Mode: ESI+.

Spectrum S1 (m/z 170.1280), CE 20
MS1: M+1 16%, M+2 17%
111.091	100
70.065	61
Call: Likely formula C8H15N3O ([M+H]+, ion C8H16N3O+). A better scan would help confirm this. Eluted at 577 s.
Peak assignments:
- m/z 70.065 C4H8N+ loss of C4H8N2O
- m/z 111.091 C6H11N2+ loss of C2H5NO

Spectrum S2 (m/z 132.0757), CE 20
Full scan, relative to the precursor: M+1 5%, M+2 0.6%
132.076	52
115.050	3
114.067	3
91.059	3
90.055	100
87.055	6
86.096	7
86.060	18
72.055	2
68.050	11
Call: Likely Creatine, CN(CC(=O)O)C(=N)N (C4H9N3O2, [M+H]+). Likely class: Carboxylic acids and derivatives. Eluted at 578 s.
Structure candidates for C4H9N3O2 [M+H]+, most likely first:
- Creatine, CN(CC(=O)O)C(=N)N, p=88%
- something else, p=12%
Peak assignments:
- m/z 87.055 C3H7N2O+ loss of CH3NO
- m/z 90.055 C3H8NO2+ loss of CH2N2
- m/z 132.076 C4H10N3O2+ precursor

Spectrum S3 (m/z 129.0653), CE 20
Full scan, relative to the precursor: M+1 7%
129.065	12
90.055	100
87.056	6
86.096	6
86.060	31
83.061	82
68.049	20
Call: Likely formula C5H8N2O2 ([M+H]+, ion C5H9N2O2+). Likely class: Carboxylic acids and derivatives. Eluted at 584 s.
Structure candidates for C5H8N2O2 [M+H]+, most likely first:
- 2-Amino-4-cyanobutanoic acid, N#CCCC(N)C(=O)O, p=7%
- 3-methyl-4,5-dihydro-1H-pyrazole-5-carboxylic acid, CC1=NNC(C(=O)O)C1, p=4%
- 1,4,5,6-tetrahydropyridazine-6-carboxylic acid, O=C(O)C1CCC=NN1, p=4%
- something else, p=85%
Peak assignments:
- m/z 68.049 C4H6N+ loss of CH3NO2
- m/z 83.061 C4H7N2+ loss of CH2O2
- m/z 86.060 C4H8NO+ loss of HNCO
- m/z 87.056 C3H7N2O+ loss of C2H2O
- m/z 90.055 C3H8NO2+ loss of C2HN
- m/z 129.065 C5H9N2O2+ precursor

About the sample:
Organism or sample type: Homo sapiens
Mass spectrometer: Bruker Impact II QqTOF
Clinical group: compensated NAFLD-related cirrhosis
Material: serum
Method: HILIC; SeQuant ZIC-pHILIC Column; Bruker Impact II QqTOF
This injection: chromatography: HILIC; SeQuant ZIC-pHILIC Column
Title: Cirrhosis-related metabolomics study
Accession: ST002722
